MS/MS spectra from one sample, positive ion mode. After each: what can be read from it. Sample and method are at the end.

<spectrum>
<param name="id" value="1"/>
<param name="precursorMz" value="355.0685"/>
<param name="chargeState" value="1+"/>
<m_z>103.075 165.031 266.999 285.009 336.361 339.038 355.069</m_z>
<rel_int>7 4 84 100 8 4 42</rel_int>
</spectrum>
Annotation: Reads as siloxane background ion. Observed at 1623 s.

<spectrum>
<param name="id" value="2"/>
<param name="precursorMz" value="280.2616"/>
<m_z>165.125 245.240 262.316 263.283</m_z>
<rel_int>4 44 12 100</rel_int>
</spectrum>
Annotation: The ion is C18H34NO+. A better scan would help confirm this. Much of the strong signal is not assigned to this ion. Observed at 1632 s.

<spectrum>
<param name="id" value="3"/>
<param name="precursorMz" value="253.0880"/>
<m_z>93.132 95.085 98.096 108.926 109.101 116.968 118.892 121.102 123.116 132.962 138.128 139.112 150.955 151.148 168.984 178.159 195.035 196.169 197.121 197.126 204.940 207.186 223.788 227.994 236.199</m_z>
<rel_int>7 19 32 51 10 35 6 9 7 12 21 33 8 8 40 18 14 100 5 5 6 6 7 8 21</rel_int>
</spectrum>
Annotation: By mass alone: 139.112 C9H15O+, 123.116 C9H15+, 109.101 C8H13+, 95.085 C7H11+. Formula: undetermined. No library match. Observed at 1656 s.

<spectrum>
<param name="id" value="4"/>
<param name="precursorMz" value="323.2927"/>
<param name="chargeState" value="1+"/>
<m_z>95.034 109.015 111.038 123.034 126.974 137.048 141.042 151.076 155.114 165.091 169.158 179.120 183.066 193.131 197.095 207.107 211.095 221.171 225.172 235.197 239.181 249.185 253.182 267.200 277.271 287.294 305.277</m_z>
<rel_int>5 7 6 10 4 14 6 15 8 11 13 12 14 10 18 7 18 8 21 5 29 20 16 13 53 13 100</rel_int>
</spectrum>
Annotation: Best ion formula, uncertain: C21H39O2+. A better scan would help confirm this. Much of the strong signal is not assigned to this ion. Observed at 1666 s.

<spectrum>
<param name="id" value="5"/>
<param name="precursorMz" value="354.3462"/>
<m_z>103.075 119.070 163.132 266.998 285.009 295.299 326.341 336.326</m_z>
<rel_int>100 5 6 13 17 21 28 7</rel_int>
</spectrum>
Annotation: By mass alone: 103.075 C5H11O2+. Formula: undetermined. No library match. Observed at 1666 s.

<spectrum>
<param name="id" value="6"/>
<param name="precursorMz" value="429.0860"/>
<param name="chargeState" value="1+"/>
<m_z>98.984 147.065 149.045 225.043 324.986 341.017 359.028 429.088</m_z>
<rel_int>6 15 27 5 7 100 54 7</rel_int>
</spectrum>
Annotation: Reads as siloxane background ion. Observed at 1671 s.

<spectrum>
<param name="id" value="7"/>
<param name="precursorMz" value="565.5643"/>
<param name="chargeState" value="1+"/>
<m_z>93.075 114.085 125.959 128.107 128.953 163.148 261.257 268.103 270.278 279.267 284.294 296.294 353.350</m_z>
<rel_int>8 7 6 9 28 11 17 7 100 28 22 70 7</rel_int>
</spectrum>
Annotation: Ion C36H73N2O2+, likely [M+H]+ of C36H72N2O2; structure open. Likely class: Fatty Acyls. Observed at 1679 s.
Candidates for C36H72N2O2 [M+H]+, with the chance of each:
- N-[1-(heptadecanoylamino)ethyl]heptadecanamide, CCCCCCCCCCCCCCCCC(=O)NC(C)NC(=O)CCCCCCCCCCCCCCCC: 0.26
- something else: 0.74
Peak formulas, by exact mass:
- m/z 128.107 C7H14NO+
- m/z 163.148 C12H19+
- m/z 261.257 C19H33+
- m/z 270.278 C17H36NO+
- m/z 279.267 C19H35O+
- m/z 284.294 C18H38NO+
- m/z 296.294 C19H38NO+

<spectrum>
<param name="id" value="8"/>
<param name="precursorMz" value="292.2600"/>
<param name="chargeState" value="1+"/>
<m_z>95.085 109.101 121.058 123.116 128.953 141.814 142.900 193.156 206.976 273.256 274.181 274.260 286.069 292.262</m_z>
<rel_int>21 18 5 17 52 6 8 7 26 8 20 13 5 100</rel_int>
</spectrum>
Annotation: Formula: undetermined. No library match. Observed at 1681 s.

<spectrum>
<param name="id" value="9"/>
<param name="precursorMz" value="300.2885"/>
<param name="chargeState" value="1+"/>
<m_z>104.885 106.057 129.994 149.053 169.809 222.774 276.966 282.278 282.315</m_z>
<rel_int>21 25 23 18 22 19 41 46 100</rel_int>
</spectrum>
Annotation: Ion C18H38NO2+, likely [M+H]+ of C18H37NO2; structure open. Observed at 1692 s.

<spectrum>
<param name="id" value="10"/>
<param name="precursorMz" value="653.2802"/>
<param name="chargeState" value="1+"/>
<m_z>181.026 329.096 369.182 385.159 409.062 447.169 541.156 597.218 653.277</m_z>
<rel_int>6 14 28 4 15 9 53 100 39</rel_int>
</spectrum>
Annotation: Precursor loses C4H8 to 597.218. Candidate ion formulas, none certain: C36H42N2NaO8+ (score 0.13, explains 94%). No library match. Observed at 1697 s.

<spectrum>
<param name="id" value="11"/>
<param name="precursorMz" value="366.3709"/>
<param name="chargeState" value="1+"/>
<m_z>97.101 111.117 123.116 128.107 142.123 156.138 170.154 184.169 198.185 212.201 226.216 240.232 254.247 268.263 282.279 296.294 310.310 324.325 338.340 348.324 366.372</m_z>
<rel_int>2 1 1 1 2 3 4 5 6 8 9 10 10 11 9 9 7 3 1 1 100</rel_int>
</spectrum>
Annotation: [M+H]+ of C24H47NO; a weak lead is N-pentylnonadec-9-enamide, CCCCCCCCCC=CCCCCCCCC(=O)NCCCCC or something close to it. Likely class: Fatty Acyls. Observed at 1704 s.
Peak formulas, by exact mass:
- m/z 97.101 C7H13+
- m/z 111.117 C8H15+
- m/z 123.116 C9H15+
- m/z 128.107 C7H14NO+
- m/z 142.123 C8H16NO+
- m/z 156.138 C9H18NO+
- m/z 170.154 C10H20NO+
- m/z 184.169 C11H22NO+
- m/z 198.185 C12H24NO+
- m/z 212.201 C13H26NO+
- m/z 226.216 C14H28NO+
- m/z 240.232 C15H30NO+
- m/z 254.247 C16H32NO+
- m/z 268.263 C17H34NO+
- m/z 282.279 C18H36NO+
- m/z 296.294 C19H38NO+
- m/z 310.310 C20H40NO+
- m/z 324.325 C21H42NO+
- m/z 338.340 C22H44NO+
- m/z 366.372 C24H48NO+ (precursor)

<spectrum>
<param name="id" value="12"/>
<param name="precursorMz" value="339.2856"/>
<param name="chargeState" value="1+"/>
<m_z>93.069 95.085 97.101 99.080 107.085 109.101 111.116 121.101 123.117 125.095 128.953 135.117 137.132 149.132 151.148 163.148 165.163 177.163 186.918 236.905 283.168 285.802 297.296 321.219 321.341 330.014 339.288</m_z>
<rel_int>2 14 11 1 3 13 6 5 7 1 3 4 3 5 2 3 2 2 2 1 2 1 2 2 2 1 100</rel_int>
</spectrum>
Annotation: Best ion formula, uncertain: C19H40NaO3+. Another ion of the same compound would help confirm this. Observed at 1708 s.
Peak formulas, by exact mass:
- m/z 93.069 C7H9+
- m/z 95.085 C7H11+
- m/z 97.101 C7H13+
- m/z 99.080 C6H11O+
- m/z 107.085 C8H11+
- m/z 109.101 C8H13+
- m/z 111.116 C8H15+
- m/z 121.101 C9H13+
- m/z 123.117 C9H15+
- m/z 135.117 C10H15+
- m/z 137.132 C10H17+
- m/z 149.132 C11H17+
- m/z 151.148 C11H19+
- m/z 163.148 C12H19+
- m/z 165.163 C12H21+
- m/z 177.163 C13H21+
- m/z 339.288 C19H40NaO3+ (precursor)

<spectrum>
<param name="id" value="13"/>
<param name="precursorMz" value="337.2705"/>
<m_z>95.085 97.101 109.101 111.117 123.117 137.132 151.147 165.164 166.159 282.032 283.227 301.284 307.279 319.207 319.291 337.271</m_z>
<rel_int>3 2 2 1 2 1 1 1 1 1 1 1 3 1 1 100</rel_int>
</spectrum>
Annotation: By mass alone: 137.132 C10H17+, 123.117 C9H15+, 111.117 C8H15+, 109.101 C8H13+, 97.101 C7H13+, 95.085 C7H11+. Formula: undetermined. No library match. Observed at 1710 s.

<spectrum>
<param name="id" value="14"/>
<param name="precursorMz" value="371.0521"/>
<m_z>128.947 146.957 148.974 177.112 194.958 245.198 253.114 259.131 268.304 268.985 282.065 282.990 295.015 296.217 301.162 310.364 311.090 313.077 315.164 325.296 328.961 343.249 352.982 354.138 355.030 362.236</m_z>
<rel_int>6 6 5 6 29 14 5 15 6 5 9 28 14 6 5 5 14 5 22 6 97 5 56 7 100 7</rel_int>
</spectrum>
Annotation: Reads as metal adduct ion. A better scan would help confirm this. Observed at 1717 s.

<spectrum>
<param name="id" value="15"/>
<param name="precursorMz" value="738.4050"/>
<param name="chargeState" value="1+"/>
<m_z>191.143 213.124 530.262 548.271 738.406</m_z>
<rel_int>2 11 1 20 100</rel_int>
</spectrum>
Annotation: Candidate ion formulas, none certain: C42H57N3NaO7+ (score 0.19, explains 100%). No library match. Observed at 1723 s.

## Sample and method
Sample origin: Homo sapiens
Instrument: LTQ Orbitrap Velos
Run details: treatment: MERS-CoV expressing RFP infection; material: Calu-3 2B4 cells; time: 12 hours; method: lipidomics, positive mode
Study: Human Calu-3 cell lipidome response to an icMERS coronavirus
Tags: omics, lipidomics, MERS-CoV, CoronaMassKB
